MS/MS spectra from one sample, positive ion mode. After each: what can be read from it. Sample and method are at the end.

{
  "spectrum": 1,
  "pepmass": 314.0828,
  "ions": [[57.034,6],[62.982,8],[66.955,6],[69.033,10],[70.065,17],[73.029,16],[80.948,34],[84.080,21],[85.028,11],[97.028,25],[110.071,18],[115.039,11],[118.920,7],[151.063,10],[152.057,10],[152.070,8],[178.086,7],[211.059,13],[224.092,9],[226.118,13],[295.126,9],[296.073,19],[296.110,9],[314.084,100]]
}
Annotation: Neutral losses: H2O to 296.073. Small ions: 115.039 C5H7O3+, 110.071 C5H8N3+, 97.028 C5H5O2+, 85.028 C4H5O2+, 84.080 C5H10N+, 73.029 C3H5O2+, 70.065 C4H8N+, 69.033 C4H5O+, 57.034 C3H5O+. Elutes at 1.1 min.

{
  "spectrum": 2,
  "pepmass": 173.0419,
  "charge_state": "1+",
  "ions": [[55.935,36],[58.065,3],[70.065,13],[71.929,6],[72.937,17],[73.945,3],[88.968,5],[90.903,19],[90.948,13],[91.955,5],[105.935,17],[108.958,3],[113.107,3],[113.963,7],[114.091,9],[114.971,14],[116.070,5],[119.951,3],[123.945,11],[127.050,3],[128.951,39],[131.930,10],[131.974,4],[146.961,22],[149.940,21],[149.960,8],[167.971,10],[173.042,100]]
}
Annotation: Small ions: 127.050 C5H7N2O2+. Elutes at 1.1 min.

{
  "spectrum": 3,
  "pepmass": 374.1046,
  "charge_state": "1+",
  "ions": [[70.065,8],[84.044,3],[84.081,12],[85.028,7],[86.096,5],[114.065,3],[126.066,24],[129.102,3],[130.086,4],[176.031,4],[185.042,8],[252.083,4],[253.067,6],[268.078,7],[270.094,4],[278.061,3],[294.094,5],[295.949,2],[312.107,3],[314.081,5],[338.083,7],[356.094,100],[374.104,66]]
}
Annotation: Likely formula C13H21NO10 ([M+Na]+, ion C13H21NNaO10+). Class: Organooxygen compounds. Estimated probability 0.85. Elutes at 1.1 min.
Candidates for C13H21NO10 [M+Na]+, with the chance of each: N-Acetyl-9-O-acetylneuraminic acid, CC(=O)NC1C(O)CC(O)(C(=O)O)OC1C(O)C(O)COC(C)=O: 27%; CC(=O)NC1C(C(O)C(O)CO)OC(O)(C(=O)O)CC1(O)C(C)=O: 12%; CC(=O)NC1C(O)CC(O)(C(=O)O)OC1C(O)C(O)C(O)C(C)=O: 9%; CC(=O)NC1C(O)CC(O)(C(=O)O)OC1C(O)C(CO)OC(C)=O: 7%; CC(=O)N(C(C)=O)C1C(O)CC(O)(C(=O)O)OC1C(O)C(O)CO: 6%; other: 39%
Assigned peaks: m/z 70.065 C4H8N+; m/z 84.081 C5H10N+; m/z 85.028 C4H5O2+; m/z 86.096 C5H12N+; m/z 130.086 C6H12NO2+; m/z 176.031 C7H7NNaO3+; m/z 185.042 C6H10NaO5+; m/z 252.083 C10H15NNaO5+; m/z 253.067 C10H14NaO6+; m/z 268.078 C10H15NNaO6+; m/z 294.094 C12H17NNaO6+ (CH4O4 lost); m/z 356.094 C13H19NNaO9+ (H2O lost); m/z 374.104 C13H21NNaO10+ precursor

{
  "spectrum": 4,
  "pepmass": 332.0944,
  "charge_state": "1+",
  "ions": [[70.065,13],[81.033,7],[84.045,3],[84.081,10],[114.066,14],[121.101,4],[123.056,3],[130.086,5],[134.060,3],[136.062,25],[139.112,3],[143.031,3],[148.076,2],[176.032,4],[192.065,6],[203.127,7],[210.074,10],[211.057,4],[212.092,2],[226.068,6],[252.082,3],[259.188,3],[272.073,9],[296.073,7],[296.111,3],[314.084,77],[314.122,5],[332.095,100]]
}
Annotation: Likely N-acetylneuraminate, CC(=O)NC1C(O)CC(O)(C(=O)O)OC1C(O)C(O)CO or a close isomer (C11H19NO9, [M+Na]+). Estimated probability 0.78. Elutes at 1.1 min.
Candidates for C11H19NO9 [M+Na]+, with the chance of each: N-acetylneuraminate, CC(=O)NC1C(O)CC(O)(C(=O)O)OC1C(O)C(O)CO: 34%; CC(=O)N(O)C1C(O)CC(O)(C(=O)O)OC1CC(O)CO: 9%; Aceneuramic acid, CC(=O)NC(C(O)CC(=O)C(=O)O)C(O)C(O)C(O)CO: 7%; CC(=O)NC1CC(O)(C(=O)O)OC(C(O)C(O)CO)C1O: 5%; CC(=O)NC1C(O)CC(O)(C(=O)O)OC(CO)C(O)C1O: 5%; other: 40%
Assigned peaks: m/z 70.065 C4H8N+; m/z 81.033 C5H5O+; m/z 84.081 C5H10N+; m/z 121.101 C9H13+; m/z 130.086 C6H12NO2+; m/z 134.060 C8H8NO+; m/z 139.112 C9H15O+; m/z 143.031 C4H8NaO4+; m/z 192.065 C10H10NO3+; m/z 210.074 C8H13NNaO4+; m/z 211.057 C8H12NaO5+; m/z 226.068 C8H13NNaO5+; m/z 272.073 C9H15NNaO7+ (C2H4O2 lost); m/z 314.084 C11H17NNaO8+ (H2O lost); m/z 332.095 C11H19NNaO9+ precursor

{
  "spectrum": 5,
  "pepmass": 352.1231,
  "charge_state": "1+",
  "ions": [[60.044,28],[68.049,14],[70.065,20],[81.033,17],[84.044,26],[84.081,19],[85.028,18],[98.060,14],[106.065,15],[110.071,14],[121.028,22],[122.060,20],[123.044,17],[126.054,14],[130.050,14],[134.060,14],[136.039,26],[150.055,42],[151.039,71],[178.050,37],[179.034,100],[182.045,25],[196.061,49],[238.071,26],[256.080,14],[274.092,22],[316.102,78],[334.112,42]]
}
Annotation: [M+H]+ of C13H21NO10; a weak lead is N-Acetyl-9-O-acetylneuraminic acid, CC(=O)NC1C(O)CC(O)(C(=O)O)OC1C(O)C(O)COC(C)=O or something close to it. Class: Organooxygen compounds. Estimated probability 0.51. Elutes at 1.1 min.
Candidates for C13H21NO10 [M+H]+, with the chance of each: N-Acetyl-9-O-acetylneuraminic acid, CC(=O)NC1C(O)CC(O)(C(=O)O)OC1C(O)C(O)COC(C)=O: 31%; 7-O-Acetyl-N-acetylneuraminic acid, CC(=O)NC1C(O)CC(O)(C(=O)O)OC1C(OC(C)=O)C(O)CO: 7%; CC(=O)OCC(O)C(O)C1OC(O)(C(=O)O)CC(O)(C(C)=O)C1N: 4%; CC(=O)NC1C(OC(C)=O)CC(O)(C(=O)O)OC1C(O)C(O)CO: 4%; other: 54%
Assigned peaks: m/z 60.044 C2H6NO+; m/z 68.049 C4H6N+; m/z 70.065 C4H8N+; m/z 81.033 C5H5O+; m/z 84.044 C4H6NO+; m/z 84.081 C5H10N+; m/z 85.028 C4H5O2+; m/z 98.060 C5H8NO+; m/z 106.065 C7H8N+; m/z 121.028 C7H5O2+; m/z 122.060 C7H8NO+; m/z 123.044 C7H7O2+; m/z 126.054 C6H8NO2+; m/z 130.050 C5H8NO3+; m/z 134.060 C8H8NO+; m/z 136.039 C7H6NO2+; m/z 150.055 C8H8NO2+; m/z 151.039 C8H7O3+; m/z 178.050 C9H8NO3+; m/z 179.034 C9H7O4+; m/z 182.045 C8H8NO4+; m/z 238.071 C11H12NO5+; m/z 274.092 C11H16NO7+ (C2H6O3 lost); m/z 316.102 C13H18NO8+ (2 H2O lost); m/z 334.112 C13H20NO9+ (H2O lost)

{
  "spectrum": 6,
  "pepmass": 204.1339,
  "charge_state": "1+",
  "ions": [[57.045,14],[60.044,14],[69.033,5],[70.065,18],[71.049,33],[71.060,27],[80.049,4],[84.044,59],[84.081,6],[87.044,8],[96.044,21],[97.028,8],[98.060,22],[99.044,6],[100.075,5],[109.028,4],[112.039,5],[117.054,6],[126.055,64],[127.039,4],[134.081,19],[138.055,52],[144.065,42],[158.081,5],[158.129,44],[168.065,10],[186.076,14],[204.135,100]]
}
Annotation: Likely formula C8H17N3O3 ([M+H]+, ion C8H18N3O3+). Estimated probability 0.86. Elutes at 1.1 min.
Candidates for C8H17N3O3 [M+H]+, with the chance of each: CN=C(NC)NCCCC(O)C(=O)O (in silico): 15%; other: 85%
Assigned peaks: m/z 57.045 C2H5N2+; m/z 60.044 C2H6NO+; m/z 69.033 C4H5O+; m/z 70.065 C4H8N+; m/z 71.049 C4H7O+; m/z 71.060 C3H7N2+; m/z 80.049 C5H6N+; m/z 84.044 C4H6NO+; m/z 84.081 C5H10N+; m/z 87.044 C4H7O2+; m/z 96.044 C5H6NO+; m/z 97.028 C5H5O2+; m/z 98.060 C5H8NO+; m/z 99.044 C5H7O2+; m/z 100.075 C5H10NO+; m/z 109.028 C6H5O2+ (C2H13N3O lost); m/z 112.039 C5H6NO2+ (C3H12N2O lost); m/z 117.054 C5H9O3+ (C3H9N3 lost); m/z 126.055 C6H8NO2+ (C2H10N2O lost); m/z 134.081 C5H12NO3+ (C3H6N2 lost); m/z 144.065 C6H10NO3+ (C2H8N2 lost); m/z 158.081 C7H12NO3+ (CH6N2 lost); m/z 158.129 C7H16N3O+ (CH2O2 lost); m/z 204.135 C8H18N3O3+ precursor

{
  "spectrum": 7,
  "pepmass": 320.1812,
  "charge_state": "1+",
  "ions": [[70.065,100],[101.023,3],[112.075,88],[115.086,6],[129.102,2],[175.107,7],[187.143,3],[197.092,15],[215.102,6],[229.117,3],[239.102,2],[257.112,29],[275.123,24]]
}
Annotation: Likely formula C13H25N3O6 ([M+H]+, ion C13H26N3O6+). A better scan would help confirm this. Estimated probability 0.81. Elutes at 1.3 min.
Assigned peaks: m/z 70.065 C4H8N+; m/z 112.075 C6H10NO+; m/z 115.086 C5H11N2O+; m/z 175.107 C7H15N2O3+; m/z 215.102 C9H15N2O4+; m/z 257.112 C11H17N2O5+ (C2H9NO lost); m/z 275.123 C11H19N2O6+ (C2H7N lost)

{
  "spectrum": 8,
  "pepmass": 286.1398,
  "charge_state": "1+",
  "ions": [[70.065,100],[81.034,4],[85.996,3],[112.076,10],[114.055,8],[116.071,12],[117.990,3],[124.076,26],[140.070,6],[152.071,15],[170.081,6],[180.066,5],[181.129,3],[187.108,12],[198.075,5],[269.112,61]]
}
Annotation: Tentative composition C12H20N3O5+. Estimated probability 0.67. Elutes at 2.0 min.
Assigned peaks: m/z 70.065 C4H8N+; m/z 81.034 C5H5O+; m/z 112.076 C6H10NO+; m/z 114.055 C5H8NO2+; m/z 116.071 C5H10NO2+; m/z 124.076 C7H10NO+; m/z 140.070 C7H10NO2+; m/z 152.071 C8H10NO2+; m/z 170.081 C8H12NO3+; m/z 180.066 C9H10NO3+; m/z 187.108 C8H15N2O3+ (C4H5NO2 lost); m/z 198.075 C9H12NO4+ (C3H8N2O lost); m/z 269.112 C12H17N2O5+ (NH3 lost)

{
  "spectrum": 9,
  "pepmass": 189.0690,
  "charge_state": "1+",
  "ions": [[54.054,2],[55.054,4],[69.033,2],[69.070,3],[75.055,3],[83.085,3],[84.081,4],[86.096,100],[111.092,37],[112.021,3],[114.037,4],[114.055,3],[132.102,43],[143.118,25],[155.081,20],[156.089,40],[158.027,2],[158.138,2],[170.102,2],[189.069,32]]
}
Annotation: Neutral losses: H2S to 155.081. Small ions: 155.081 C7H11N2O2+, 111.092 C6H11N2+, 86.096 C5H12N+. Elutes at 2.3 min.

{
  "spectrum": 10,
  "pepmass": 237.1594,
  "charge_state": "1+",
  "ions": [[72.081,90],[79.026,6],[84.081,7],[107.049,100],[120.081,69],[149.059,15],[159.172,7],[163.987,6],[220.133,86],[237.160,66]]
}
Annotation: Tentatively N-(4-aminobutyl)-3-(4-hydroxyphenyl)propanimidic acid, NCCCCNC(=O)CCc1ccc(O)cc1 (C13H20N2O2, [M+H]+). Estimated probability 0.65. Elutes at 2.4 min.
Candidates for C13H20N2O2 [M+H]+, with the chance of each: N-(4-aminobutyl)-3-(4-hydroxyphenyl)propanimidic acid, NCCCCNC(=O)CCc1ccc(O)cc1: 65%; N-(4-aminobutyl)-3-(2-hydroxyphenyl)propanamide, NCCCCNC(=O)CCc1ccccc1O: 3%; other: 32%
Assigned peaks: m/z 72.081 C4H10N+; m/z 84.081 C5H10N+; m/z 107.049 C7H7O+; m/z 120.081 C8H10N+; m/z 149.059 C9H9O2+ (C4H12N2 lost); m/z 220.133 C13H18NO2+ (NH3 lost); m/z 237.160 C13H21N2O2+ precursor

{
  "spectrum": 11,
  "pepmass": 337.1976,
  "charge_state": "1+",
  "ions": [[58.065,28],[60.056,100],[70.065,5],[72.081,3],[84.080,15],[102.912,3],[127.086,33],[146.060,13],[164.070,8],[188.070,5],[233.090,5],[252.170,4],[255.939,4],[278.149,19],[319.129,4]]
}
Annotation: Ranked ion formulas (unconfirmed): C15H25N6O3+, score 0.30. Small ions: 127.086 C6H11N2O+, 84.080 C5H10N+, 70.065 C4H8N+, 58.065 C3H8N+. Elutes at 3.1 min.

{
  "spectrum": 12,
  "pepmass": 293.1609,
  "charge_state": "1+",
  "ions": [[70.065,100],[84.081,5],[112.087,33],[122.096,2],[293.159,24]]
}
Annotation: Tentative composition C14H21N4O3+. Estimated probability 0.58. Elutes at 3.2 min.
Assigned peaks: m/z 70.065 C4H8N+; m/z 84.081 C5H10N+; m/z 112.087 C5H10N3+; m/z 293.159 C14H21N4O3+ precursor

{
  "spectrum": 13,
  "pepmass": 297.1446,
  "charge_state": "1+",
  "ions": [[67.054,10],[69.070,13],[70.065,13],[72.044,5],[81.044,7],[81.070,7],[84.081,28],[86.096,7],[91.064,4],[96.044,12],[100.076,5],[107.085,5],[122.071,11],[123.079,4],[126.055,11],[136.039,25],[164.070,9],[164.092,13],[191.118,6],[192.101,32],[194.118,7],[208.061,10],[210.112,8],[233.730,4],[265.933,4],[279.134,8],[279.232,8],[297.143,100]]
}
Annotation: Likely formula C14H20N2O5 ([M+H]+, ion C14H21N2O5+). Class: Carboxylic acids and derivatives. A better scan would help confirm this. Estimated probability 0.86. Elutes at 3.3 min.
Candidates for C14H20N2O5 [M+H]+, with the chance of each: CC(=O)NC(CCCCn1cc(O)c(=O)cc1C)C(=O)O (in silico): 6%; CC(=O)NC(CCCCn1ccc(=O)c(O)c1C)C(=O)O (in silico): 4%; CC(=O)NC(CCCCNCC(=O)c1ccco1)C(=O)O (in silico): 3%; other: 87%
Assigned peaks: m/z 67.054 C5H7+; m/z 69.070 C5H9+; m/z 70.065 C4H8N+; m/z 72.044 C3H6NO+; m/z 81.044 C4H5N2+; m/z 81.070 C6H9+; m/z 84.081 C5H10N+; m/z 86.096 C5H12N+; m/z 96.044 C5H6NO+; m/z 100.076 C5H10NO+; m/z 107.085 C8H11+; m/z 126.055 C6H8NO2+; m/z 136.039 C7H6NO2+; m/z 164.070 C9H10NO2+; m/z 164.092 C6H14NO4+; m/z 191.118 C11H15N2O+; m/z 192.101 C11H14NO2+; m/z 194.118 C11H16NO2+; m/z 208.061 C10H10NO4+ (C4H11NO lost); m/z 210.112 C11H16NO3+ (C3H5NO2 lost); m/z 279.134 C14H19N2O4+ (H2O lost); m/z 297.143 C14H21N2O5+ precursor

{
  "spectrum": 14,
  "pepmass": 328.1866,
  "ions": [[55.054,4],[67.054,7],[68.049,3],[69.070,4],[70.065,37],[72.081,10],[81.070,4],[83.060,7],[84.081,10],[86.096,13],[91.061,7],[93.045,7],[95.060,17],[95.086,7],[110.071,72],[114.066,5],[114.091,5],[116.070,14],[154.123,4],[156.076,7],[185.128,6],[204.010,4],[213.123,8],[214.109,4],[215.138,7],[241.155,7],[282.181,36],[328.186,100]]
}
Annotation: Tentative composition C15H26N3O5+. This ion alone may not settle the call. Estimated probability 0.79. Elutes at 3.7 min.
Assigned peaks: m/z 55.054 C4H7+; m/z 67.054 C5H7+; m/z 68.049 C4H6N+; m/z 69.070 C5H9+; m/z 70.065 C4H8N+; m/z 72.081 C4H10N+; m/z 81.070 C6H9+; m/z 83.060 C4H7N2+; m/z 84.081 C5H10N+; m/z 86.096 C5H12N+; m/z 93.045 C5H5N2+; m/z 95.060 C5H7N2+; m/z 95.086 C7H11+; m/z 110.071 C5H8N3+; m/z 114.066 C4H8N3O+; m/z 114.091 C6H12NO+; m/z 116.070 C5H10NO2+; m/z 154.123 C9H16NO+; m/z 156.076 C6H10N3O2+; m/z 185.128 C9H17N2O2+; m/z 213.123 C10H17N2O3+; m/z 215.138 C10H19N2O3+; m/z 241.155 C12H21N2O3+ (C3H5NO2 lost); m/z 282.181 C14H24N3O3+ (CH2O2 lost); m/z 328.186 C15H26N3O5+ precursor

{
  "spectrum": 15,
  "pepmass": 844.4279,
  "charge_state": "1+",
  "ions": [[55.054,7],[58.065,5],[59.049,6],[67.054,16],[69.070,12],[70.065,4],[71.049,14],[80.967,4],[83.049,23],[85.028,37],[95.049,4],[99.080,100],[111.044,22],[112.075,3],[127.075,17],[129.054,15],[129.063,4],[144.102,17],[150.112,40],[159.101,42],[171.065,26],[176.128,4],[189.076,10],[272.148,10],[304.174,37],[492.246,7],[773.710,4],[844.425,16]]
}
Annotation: Small ions: 159.101 C8H15O3+, 150.112 C6H16NO3+, 144.102 C7H14NO2+, 129.054 C6H9O3+, 127.075 C7H11O2+, 111.044 C6H7O2+, 99.080 C6H11O+, 85.028 C4H5O2+, 83.049 C5H7O+, 71.049 C4H7O+, 69.070 C5H9+, 67.054 C5H7+, 59.049 C3H7O+, 55.054 C4H7+. Elutes at 3.8 min.

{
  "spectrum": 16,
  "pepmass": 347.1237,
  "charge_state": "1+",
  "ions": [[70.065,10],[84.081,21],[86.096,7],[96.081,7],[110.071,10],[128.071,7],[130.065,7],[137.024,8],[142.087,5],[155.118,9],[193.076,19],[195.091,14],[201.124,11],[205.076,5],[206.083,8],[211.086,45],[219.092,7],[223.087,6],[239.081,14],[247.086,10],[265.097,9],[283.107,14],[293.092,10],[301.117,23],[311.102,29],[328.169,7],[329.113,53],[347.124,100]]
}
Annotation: Likely formula C17H18N2O6 ([M+H]+, ion C17H19N2O6+). Estimated probability 0.87. Elutes at 3.8 min.
Candidates for C17H18N2O6 [M+H]+, with the chance of each: O=C(O)c1cc2c([nH]c3ccccc32)c(C(O)CC(O)C(O)CO)n1 (in silico): 18%; other: 82%
Assigned peaks: m/z 70.065 C4H8N+; m/z 84.081 C5H10N+; m/z 86.096 C5H12N+; m/z 96.081 C6H10N+; m/z 128.071 C6H10NO2+; m/z 130.065 C9H8N+; m/z 137.024 C7H5O3+; m/z 142.087 C7H12NO2+; m/z 193.076 C13H9N2+; m/z 195.091 C13H11N2+; m/z 205.076 C14H9N2+; m/z 206.083 C14H10N2+•; m/z 211.086 C13H11N2O+; m/z 219.092 C15H11N2+; m/z 239.081 C14H11N2O2+; m/z 247.086 C16H11N2O+; m/z 265.097 C16H13N2O2+ (CH6O4 lost); m/z 283.107 C16H15N2O3+ (CH2O2 + H2O lost); m/z 293.092 C17H13N2O3+ (3 H2O lost); m/z 301.117 C16H17N2O4+ (CH2O2 lost); m/z 311.102 C17H15N2O4+ (2 H2O lost); m/z 329.113 C17H17N2O5+ (H2O lost); m/z 347.124 C17H19N2O6+ precursor

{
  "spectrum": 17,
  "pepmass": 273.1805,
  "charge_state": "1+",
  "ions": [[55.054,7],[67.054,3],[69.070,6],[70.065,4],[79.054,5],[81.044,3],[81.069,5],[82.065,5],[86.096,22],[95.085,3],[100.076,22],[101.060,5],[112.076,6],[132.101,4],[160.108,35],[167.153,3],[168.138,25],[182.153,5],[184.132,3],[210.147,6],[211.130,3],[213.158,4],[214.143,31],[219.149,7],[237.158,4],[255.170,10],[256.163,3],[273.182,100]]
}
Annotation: Tentative composition C13H25N2O4+. Estimated probability 0.53. Elutes at 3.8 min.
Assigned peaks: m/z 55.054 C4H7+; m/z 67.054 C5H7+; m/z 69.070 C5H9+; m/z 70.065 C4H8N+; m/z 79.054 C6H7+; m/z 81.044 C4H5N2+; m/z 81.069 C6H9+; m/z 82.065 C5H8N+; m/z 86.096 C5H12N+; m/z 95.085 C7H11+; m/z 100.076 C5H10NO+; m/z 101.060 C5H9O2+; m/z 112.076 C6H10NO+; m/z 132.101 C6H14NO2+; m/z 168.138 C10H18NO+; m/z 184.132 C10H18NO2+ (C3H7NO2 lost); m/z 214.143 C11H20NO3+ (C2H5NO lost); m/z 219.149 C13H19N2O+ (3 H2O lost); m/z 255.170 C13H23N2O3+ (H2O lost); m/z 273.182 C13H25N2O4+ precursor

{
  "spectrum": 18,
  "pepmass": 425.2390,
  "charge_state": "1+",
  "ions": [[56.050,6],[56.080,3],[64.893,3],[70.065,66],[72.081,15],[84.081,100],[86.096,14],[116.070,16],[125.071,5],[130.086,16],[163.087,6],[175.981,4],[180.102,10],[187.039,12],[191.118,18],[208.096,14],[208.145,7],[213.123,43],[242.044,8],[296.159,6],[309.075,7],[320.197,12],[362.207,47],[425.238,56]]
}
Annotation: Tentative composition C20H33N4O6+. Estimated probability 0.69. Elutes at 3.8 min.
Assigned peaks: m/z 56.050 C3H6N+; m/z 70.065 C4H8N+; m/z 72.081 C4H10N+; m/z 84.081 C5H10N+; m/z 86.096 C5H12N+; m/z 116.070 C5H10NO2+; m/z 125.071 C6H9N2O+; m/z 130.086 C6H12NO2+; m/z 163.087 C9H11N2O+; m/z 180.102 C10H14NO2+; m/z 187.039 C11H7O3+; m/z 191.118 C11H15N2O+; m/z 208.096 C11H14NO3+; m/z 208.145 C11H18N3O+; m/z 213.123 C10H17N2O3+; m/z 296.159 C14H22N3O4+; m/z 320.197 C17H26N3O3+; m/z 362.207 C19H28N3O4+ (CH5NO2 lost); m/z 425.238 C20H33N4O6+ precursor

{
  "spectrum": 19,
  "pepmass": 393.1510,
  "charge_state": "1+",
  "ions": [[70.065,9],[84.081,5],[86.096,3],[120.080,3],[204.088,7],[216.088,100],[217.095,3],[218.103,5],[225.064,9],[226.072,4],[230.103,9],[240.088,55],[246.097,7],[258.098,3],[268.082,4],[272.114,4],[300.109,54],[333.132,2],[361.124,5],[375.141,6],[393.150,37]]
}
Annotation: Tentatively COC(=O)NC(C(=O)OC)C(O)Cc1c(C)nc2n(C)c3nc[nH]c3c(=O)n12 (C16H20N6O6, [M+H]+). Estimated probability 0.65. Elutes at 3.9 min.
Candidates for C16H20N6O6 [M+H]+, with the chance of each: COC(=O)NC(C(=O)OC)C(O)Cc1c(C)nc2n(C)c3nc[nH]c3c(=O)n12: 65%; COC(=O)NC(CC(O)c1c(C)nc2n(C)c3nc[nH]c3c(=O)n12)C(=O)OC (in silico): 3%; other: 32%
Assigned peaks: m/z 70.065 C4H8N+; m/z 84.081 C5H10N+; m/z 204.088 C9H10N5O+; m/z 216.088 C10H10N5O+; m/z 230.103 C11H12N5O+; m/z 240.088 C12H10N5O+; m/z 272.114 C13H14N5O2+; m/z 300.109 C14H14N5O3+ (C2H7NO3 lost); m/z 361.124 C15H17N6O5+ (CH4O lost); m/z 375.141 C16H19N6O5+ (H2O lost); m/z 393.150 C16H21N6O6+ precursor

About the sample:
Species: Mus musculus
MS platform: Q Exactive
Study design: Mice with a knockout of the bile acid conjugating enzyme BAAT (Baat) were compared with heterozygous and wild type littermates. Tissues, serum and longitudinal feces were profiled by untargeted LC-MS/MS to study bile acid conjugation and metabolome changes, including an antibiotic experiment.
Genotype: heterozygous Baat knockout
Material: feces
Extract: 70% methanol
Title: BAAT knockout mouse metabolome
Keywords: Mouse, bile acid, BAAT
MassIVE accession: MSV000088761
